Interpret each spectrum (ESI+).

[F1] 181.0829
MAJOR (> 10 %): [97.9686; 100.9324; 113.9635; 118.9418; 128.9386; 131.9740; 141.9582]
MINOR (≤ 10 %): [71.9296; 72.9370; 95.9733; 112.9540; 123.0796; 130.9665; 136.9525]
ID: Likely inorganic or metal-containing ion. Confidence 0.80. tR 748 s.

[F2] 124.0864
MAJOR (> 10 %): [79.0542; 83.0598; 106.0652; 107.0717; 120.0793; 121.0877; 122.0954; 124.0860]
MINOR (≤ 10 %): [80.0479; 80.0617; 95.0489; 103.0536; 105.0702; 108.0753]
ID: Ion formula probably C6H10N3+. May be an in-source fragment. Some main peaks are unassigned, so the spectrum may be mixed. tR 730 s.

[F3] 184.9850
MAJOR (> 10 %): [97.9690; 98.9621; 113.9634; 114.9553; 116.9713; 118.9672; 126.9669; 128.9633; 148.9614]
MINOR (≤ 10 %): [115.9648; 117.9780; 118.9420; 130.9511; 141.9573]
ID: Likely inorganic or metal-containing ion. Confidence 0.80. tR 742 s.

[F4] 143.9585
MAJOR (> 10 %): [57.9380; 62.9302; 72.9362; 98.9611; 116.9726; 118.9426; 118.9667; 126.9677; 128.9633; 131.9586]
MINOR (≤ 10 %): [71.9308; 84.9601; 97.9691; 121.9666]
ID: Likely inorganic or metal-containing ion. Confidence 0.80. tR 740 s.

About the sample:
Species: Mus musculus
Mass spectrometer: maXis
Preparation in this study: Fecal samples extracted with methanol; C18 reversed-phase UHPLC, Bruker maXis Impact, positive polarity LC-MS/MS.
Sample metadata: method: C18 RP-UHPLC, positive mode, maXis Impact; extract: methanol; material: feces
Project: SEED Mouse Fecal
MassIVE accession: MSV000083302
